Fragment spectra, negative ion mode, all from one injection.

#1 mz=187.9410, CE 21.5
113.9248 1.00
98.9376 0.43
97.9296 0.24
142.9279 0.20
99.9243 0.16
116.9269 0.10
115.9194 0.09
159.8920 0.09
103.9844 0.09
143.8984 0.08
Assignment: Likely inorganic or metal-containing ion. Estimated probability 0.65. Retention 0.7 min.

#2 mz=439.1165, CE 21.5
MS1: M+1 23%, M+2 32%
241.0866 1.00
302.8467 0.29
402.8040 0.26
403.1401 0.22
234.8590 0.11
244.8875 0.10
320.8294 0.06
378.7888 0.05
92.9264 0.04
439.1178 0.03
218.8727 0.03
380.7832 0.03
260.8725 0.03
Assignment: The ion is C21H24ClO8-. This scan alone may not settle the call. Estimated probability 0.97. Retention 0.9 min.
Peaks:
- 241.0866: C15H13O3-
- 403.1401: C21H23O8- (HCl lost)
- 439.1178: C21H24ClO8- (precursor)

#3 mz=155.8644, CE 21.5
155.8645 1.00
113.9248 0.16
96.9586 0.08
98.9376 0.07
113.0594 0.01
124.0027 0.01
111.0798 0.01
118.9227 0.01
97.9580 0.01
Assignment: Likely inorganic or metal-containing ion. Estimated probability 0.65. Retention 1.1 min.

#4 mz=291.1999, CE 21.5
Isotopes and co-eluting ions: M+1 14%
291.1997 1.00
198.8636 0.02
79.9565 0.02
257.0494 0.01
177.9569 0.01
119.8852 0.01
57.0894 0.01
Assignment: The ion is C15H31O3S-. This scan alone may not settle the call. Retention 1.3 min.

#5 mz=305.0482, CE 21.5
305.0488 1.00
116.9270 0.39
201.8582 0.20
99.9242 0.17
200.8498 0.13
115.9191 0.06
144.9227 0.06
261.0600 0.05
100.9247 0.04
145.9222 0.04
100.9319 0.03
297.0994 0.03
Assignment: Likely inorganic or metal-containing ion. Estimated probability 0.80. The spectrum may be mixed. Retention 1.3 min.

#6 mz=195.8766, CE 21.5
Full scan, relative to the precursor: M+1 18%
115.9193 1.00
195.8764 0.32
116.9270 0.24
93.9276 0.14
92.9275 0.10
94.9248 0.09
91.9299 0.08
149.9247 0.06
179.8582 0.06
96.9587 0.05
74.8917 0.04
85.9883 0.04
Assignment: Likely inorganic or metal-containing ion. Estimated probability 0.65. Retention 1.3 min.

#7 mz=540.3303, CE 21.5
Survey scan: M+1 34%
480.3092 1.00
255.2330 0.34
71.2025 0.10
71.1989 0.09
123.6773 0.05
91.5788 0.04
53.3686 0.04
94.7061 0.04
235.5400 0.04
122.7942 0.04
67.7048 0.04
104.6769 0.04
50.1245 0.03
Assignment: Probably LPC 16:0, C24H50NO7P, as [M+HCOO]-. Estimated probability 0.81. Retention 2.2 min.
Peaks:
- 255.2330: C16H31O2-
- 480.3092: C23H47NO7P- (C2H4O2 lost)

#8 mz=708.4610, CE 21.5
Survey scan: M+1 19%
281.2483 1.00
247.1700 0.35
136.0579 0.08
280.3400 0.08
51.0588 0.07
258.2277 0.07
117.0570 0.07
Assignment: Tentatively the lipid PE 34:5 (C39H68NO8P, [M-H]-). Estimated probability 0.51. Retention 10.2 min.
Peaks:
- 247.1700: C16H23O2-
- 281.2483: C18H33O2-

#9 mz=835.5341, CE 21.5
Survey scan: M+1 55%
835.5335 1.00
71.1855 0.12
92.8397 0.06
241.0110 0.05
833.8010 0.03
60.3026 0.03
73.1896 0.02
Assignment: The ion is C43H80O13P-. This scan alone may not settle the call. Retention 13.0 min.

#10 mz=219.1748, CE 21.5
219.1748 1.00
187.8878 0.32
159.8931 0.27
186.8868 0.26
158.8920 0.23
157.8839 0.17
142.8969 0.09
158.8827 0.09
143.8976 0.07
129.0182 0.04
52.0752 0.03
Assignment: Likely inorganic or metal-containing ion. Estimated probability 0.80. The spectrum may be mixed. Retention 16.0 min.

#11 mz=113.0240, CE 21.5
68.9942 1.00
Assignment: Best ion formula, uncertain: C5H5O3-. May be an in-source fragment. Some main peaks are unassigned, so the spectrum may be mixed. The spectrum may be mixed. Retention 16.8 min.

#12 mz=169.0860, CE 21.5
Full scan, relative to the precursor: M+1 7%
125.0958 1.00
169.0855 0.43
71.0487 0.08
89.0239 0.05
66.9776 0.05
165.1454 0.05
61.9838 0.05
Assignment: Mass differences fit CO2 to 125.0958. Retention 17.0 min.

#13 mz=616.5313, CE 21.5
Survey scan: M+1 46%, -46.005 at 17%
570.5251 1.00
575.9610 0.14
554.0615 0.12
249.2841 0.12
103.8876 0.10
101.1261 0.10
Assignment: Best ion formula, uncertain: C39H70NO4-. Estimated probability 0.59. Retention 20.2 min.
Peaks:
- 570.5251: C38H68NO2- (CH2O2 lost)

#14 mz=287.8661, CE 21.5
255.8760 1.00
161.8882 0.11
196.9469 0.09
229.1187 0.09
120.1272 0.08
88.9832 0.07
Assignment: Likely inorganic or metal-containing ion. Estimated probability 0.65. Retention 22.0 min.

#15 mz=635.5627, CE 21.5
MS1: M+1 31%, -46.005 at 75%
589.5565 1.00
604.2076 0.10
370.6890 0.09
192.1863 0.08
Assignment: Best ion formula, uncertain: C40H75O5-. Estimated probability 0.65. Retention 24.2 min.
Peaks:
- 589.5565: C39H73O3- (CH2O2 lost)

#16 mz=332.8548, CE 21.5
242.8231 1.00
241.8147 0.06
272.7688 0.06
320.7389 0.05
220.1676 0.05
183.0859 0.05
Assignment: Likely inorganic or metal-containing ion. Estimated probability 0.65. Retention 25.5 min.

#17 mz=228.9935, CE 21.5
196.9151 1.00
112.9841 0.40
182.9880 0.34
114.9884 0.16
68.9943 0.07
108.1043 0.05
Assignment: Best ion formula, uncertain: C4H3F6O4-. This ion alone may not settle the call. The spectrum may be mixed. Retention 27.9 min.

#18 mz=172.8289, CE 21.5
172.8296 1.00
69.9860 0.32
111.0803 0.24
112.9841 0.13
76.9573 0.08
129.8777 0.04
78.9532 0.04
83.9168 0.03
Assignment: Likely inorganic or metal-containing ion. Estimated probability 0.65. The spectrum may be mixed. Retention 28.7 min.

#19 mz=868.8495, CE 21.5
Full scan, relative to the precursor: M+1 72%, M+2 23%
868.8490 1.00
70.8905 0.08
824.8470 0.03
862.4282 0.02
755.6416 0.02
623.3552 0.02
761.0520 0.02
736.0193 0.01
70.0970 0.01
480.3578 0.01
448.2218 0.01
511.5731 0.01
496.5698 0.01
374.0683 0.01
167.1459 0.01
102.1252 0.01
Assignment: Best ion formula, uncertain: C58H110NO3-. This scan alone may not settle the call. Retention 29.4 min.

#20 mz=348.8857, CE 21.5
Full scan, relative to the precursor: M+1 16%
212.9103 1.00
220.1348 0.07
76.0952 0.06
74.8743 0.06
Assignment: Likely inorganic or metal-containing ion. Estimated probability 0.65. Retention 31.3 min.

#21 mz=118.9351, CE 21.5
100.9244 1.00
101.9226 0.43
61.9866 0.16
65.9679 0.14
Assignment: Likely inorganic or metal-containing ion. This scan alone may not settle the call. Estimated probability 0.78. The spectrum may be mixed. Retention 31.4 min.

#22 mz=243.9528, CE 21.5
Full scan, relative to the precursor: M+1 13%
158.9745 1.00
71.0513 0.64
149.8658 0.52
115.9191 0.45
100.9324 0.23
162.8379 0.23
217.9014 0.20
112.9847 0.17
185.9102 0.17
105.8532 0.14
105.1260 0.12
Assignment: Likely inorganic or metal-containing ion. Estimated probability 0.80. Retention 32.4 min.

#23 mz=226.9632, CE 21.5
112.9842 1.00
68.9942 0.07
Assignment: Likely inorganic or metal-containing ion. Estimated probability 0.80. The spectrum may be mixed. Retention 32.6 min.

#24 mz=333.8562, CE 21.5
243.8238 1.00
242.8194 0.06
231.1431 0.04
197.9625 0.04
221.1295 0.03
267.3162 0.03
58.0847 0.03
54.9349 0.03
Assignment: Likely inorganic or metal-containing ion. This scan alone may not settle the call. Estimated probability 0.78. Retention 32.8 min.

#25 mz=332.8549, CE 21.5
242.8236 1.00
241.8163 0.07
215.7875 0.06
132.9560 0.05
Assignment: Likely inorganic or metal-containing ion. Estimated probability 0.65. Retention 33.2 min.

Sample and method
Sample origin: Solanum lycopersicum
Acquired on: Thermo Q Exactive Plus Orbitrap
Study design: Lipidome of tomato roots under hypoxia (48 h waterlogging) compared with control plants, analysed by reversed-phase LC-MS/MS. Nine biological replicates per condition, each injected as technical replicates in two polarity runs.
Method: C30 reversed phase, negative mode
Strain: Moneymaker
Treatment: hypoxia (48 h waterlogging)
Extract: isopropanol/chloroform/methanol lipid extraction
Material: roots
Data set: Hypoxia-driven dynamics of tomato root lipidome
